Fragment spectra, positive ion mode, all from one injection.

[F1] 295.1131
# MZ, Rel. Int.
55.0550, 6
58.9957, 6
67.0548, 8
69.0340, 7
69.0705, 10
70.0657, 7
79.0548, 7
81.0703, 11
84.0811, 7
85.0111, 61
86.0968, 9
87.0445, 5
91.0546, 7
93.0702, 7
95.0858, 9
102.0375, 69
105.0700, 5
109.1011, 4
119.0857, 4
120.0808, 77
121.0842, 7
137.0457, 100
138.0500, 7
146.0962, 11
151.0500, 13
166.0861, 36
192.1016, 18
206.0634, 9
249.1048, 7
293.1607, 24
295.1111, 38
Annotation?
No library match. Candidate ion formulas, none certain: C11H23N2O3S2+ (83% of fragment height). Fragments with one fitting formula: 120.0808 C8H10N+, 105.0700 C8H9+, 95.0858 C7H11+, 93.0702 C7H9+, 91.0546 C7H7+, 87.0445 C4H7O2+, 86.0968 C5H12N+, 84.0811 C5H10N+, 81.0703 C6H9+, 79.0548 C6H7+, 70.0657 C4H8N+, 69.0705 C5H9+, 69.0340 C4H5O+, 67.0548 C5H7+, 55.0550 C4H7+. Retention 145 s.

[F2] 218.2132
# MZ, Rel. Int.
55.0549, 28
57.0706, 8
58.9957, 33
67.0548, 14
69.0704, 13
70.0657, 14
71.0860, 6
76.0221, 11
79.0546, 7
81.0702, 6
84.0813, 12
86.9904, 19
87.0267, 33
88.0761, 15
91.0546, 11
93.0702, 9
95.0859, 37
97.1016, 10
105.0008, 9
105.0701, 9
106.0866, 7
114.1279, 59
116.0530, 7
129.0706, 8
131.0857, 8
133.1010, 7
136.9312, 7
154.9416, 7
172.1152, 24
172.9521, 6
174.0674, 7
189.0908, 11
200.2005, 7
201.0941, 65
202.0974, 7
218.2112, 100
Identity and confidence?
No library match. No confident formula. Fragments with one fitting formula: 114.1279 C7H16N+, 106.0866 C4H12NO2+, 88.0761 C4H10NO+, 71.0860 C5H11+, 57.0706 C4H9+. Retention 147 s.

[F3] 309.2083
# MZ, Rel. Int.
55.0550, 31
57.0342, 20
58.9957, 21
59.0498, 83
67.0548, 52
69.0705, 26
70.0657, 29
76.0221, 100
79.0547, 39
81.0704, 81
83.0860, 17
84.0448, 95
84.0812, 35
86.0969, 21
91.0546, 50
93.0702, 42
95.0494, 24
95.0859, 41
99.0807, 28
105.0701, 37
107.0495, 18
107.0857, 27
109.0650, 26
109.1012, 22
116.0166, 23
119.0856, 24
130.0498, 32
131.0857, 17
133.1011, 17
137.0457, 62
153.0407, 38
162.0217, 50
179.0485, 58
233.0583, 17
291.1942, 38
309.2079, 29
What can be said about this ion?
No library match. No confident formula. Fragments with one fitting formula: 133.1011 C10H13+, 131.0857 C10H11+, 119.0856 C9H11+, 109.1012 C8H13+, 107.0857 C8H11+, 107.0495 C7H7O+, 105.0701 C8H9+, 99.0807 C6H11O+, 95.0859 C7H11+, 95.0494 C6H7O+, 93.0702 C7H9+, 91.0546 C7H7+, 86.0969 C5H12N+, 84.0812 C5H10N+, 84.0448 C4H6NO+, 83.0860 C6H11+, 81.0704 C6H9+, 79.0547 C6H7+, 70.0657 C4H8N+, 69.0705 C5H9+, 67.0548 C5H7+, 59.0498 C3H7O+, 57.0342 C3H5O+, 55.0550 C4H7+. Retention 147 s.

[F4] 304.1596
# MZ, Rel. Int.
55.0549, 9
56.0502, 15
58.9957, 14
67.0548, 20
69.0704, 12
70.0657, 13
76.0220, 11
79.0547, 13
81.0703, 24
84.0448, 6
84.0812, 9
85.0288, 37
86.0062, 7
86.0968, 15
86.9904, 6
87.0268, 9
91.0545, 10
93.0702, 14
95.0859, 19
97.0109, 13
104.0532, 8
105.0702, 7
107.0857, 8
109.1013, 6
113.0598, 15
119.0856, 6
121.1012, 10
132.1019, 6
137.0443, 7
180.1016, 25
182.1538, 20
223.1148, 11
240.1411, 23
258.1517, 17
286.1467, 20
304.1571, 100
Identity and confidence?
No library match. No confident formula. Fragments with one fitting formula: 121.1012 C9H13+, 109.1013 C8H13+, 107.0857 C8H11+, 105.0702 C8H9+, 95.0859 C7H11+, 93.0702 C7H9+, 91.0545 C7H7+, 86.0968 C5H12N+, 85.0288 C4H5O2+, 84.0812 C5H10N+, 84.0448 C4H6NO+, 81.0703 C6H9+, 79.0547 C6H7+, 70.0657 C4H8N+, 69.0704 C5H9+, 67.0548 C5H7+, 56.0502 C3H6N+, 55.0549 C4H7+. Retention 146 s.

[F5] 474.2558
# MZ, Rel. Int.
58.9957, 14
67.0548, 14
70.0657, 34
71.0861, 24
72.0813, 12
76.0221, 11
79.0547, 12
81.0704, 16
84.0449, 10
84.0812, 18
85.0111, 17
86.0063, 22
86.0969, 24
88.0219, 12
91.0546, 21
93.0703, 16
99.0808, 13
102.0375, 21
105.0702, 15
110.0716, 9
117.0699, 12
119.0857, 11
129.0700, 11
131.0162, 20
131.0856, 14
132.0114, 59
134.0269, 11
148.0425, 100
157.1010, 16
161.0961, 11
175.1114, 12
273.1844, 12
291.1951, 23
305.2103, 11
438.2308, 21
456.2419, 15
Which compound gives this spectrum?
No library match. Candidate ion formulas, none certain: C20H44NO7S2+ (91% of fragment height). The first would be C20H43NO7S2 as [M+H]+. Under C20H44NO7S2+: assigned ions: 305.2103 C19H29O3+, 291.1951 C18H27O3+, 175.1114 C12H15O+, 161.0961 C11H13O+, 157.1010 C12H13+, 148.0425 C5H10NO2S+, 134.0269 C4H8NO2S+, 132.0114 C4H6NO2S+, 131.0856 C10H11+, 131.0162 C5H7O2S+, 129.0700 C10H9+, 119.0857 C9H11+, 117.0699 C9H9+, 105.0702 C8H9+, 102.0375 C4H8NS+, 99.0808 C6H11O+, 93.0703 C7H9+, 91.0546 C7H7+, 88.0219 C3H6NS+, 86.0969 C5H12N+, 86.0063 C3H4NS+, 85.0111 C4H5S+, 84.0812 C5H10N+, 84.0449 C4H6NO+, 81.0704 C6H9+, 79.0547 C6H7+, 76.0221 C2H6NS+, 72.0813 C4H10N+, 71.0861 C5H11+, 70.0657 C4H8N+, 67.0548 C5H7+, 58.9957 C2H3S+. Retention 147 s.

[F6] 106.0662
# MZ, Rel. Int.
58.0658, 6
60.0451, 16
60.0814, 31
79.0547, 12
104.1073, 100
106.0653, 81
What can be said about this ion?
Best ion formula, uncertain: C7H8N+. Some main peaks are unassigned, so the spectrum may be mixed. Retention 146 s.

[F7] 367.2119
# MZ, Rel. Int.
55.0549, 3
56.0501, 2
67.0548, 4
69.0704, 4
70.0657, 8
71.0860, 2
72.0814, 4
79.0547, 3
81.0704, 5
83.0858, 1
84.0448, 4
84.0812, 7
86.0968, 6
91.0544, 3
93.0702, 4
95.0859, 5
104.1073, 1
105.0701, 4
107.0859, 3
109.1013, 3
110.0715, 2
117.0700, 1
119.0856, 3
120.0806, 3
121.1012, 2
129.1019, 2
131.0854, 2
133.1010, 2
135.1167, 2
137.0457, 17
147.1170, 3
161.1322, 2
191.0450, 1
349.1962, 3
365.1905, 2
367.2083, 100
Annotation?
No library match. No confident formula. Fragments with one fitting formula: 161.1322 C12H17+, 147.1170 C11H15+, 135.1167 C10H15+, 133.1010 C10H13+, 131.0854 C10H11+, 121.1012 C9H13+, 120.0806 C8H10N+, 119.0856 C9H11+, 117.0700 C9H9+, 110.0715 C5H8N3+, 109.1013 C8H13+, 107.0859 C8H11+, 105.0701 C8H9+, 104.1073 C5H14NO+, 95.0859 C7H11+, 93.0702 C7H9+, 91.0544 C7H7+, 86.0968 C5H12N+, 84.0812 C5H10N+, 84.0448 C4H6NO+, 83.0858 C6H11+, 81.0704 C6H9+, 79.0547 C6H7+, 72.0814 C4H10N+, 71.0860 C5H11+, 70.0657 C4H8N+, 69.0704 C5H9+, 67.0548 C5H7+, 56.0501 C3H6N+, 55.0549 C4H7+. Retention 147 s.

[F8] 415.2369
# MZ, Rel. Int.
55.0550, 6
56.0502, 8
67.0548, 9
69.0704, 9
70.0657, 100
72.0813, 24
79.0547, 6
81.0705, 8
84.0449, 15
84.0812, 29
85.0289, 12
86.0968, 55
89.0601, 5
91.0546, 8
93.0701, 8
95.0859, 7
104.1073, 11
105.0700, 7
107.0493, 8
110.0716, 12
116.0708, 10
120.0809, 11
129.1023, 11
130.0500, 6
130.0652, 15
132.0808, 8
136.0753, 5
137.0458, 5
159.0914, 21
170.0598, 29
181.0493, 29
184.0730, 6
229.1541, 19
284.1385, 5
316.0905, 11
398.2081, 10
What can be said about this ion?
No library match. Candidate ion formulas, none certain: C19H35N4O4S+ (93% of fragment height). The first would be C19H34N4O4S as [M+H]+. Under C19H35N4O4S+: fragments: 229.1541 C11H21N2O3+, 181.0493 C9H9O4+, 159.0914 C10H11N2+, 137.0458 C5H5N4O+, 136.0753 C8H10NO+, 132.0808 C9H10N+, 130.0652 C9H8N+, 130.0500 C5H8NO3+, 129.1023 C6H13N2O+, 120.0809 C8H10N+, 116.0708 C5H10NO2+, 110.0716 C5H8N3+, 107.0493 C7H7O+, 105.0700 C8H9+, 104.1073 C5H14NO+, 95.0859 C7H11+, 93.0701 C7H9+, 91.0546 C7H7+, 86.0968 C5H12N+, 85.0289 C4H5O2+, 84.0812 C5H10N+, 84.0449 C4H6NO+, 81.0705 C6H9+, 79.0547 C6H7+, 72.0813 C4H10N+, 70.0657 C4H8N+, 69.0704 C5H9+, 67.0548 C5H7+, 56.0502 C3H6N+, 55.0550 C4H7+. Retention 146 s.

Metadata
Source: Mus musculus
Acquired on: Q Exactive Plus
This injection: time: 10 days of treatment; material: large intestine tissue; health: uninfected; intestine segment position: B; treatment: none (uninfected)
Study: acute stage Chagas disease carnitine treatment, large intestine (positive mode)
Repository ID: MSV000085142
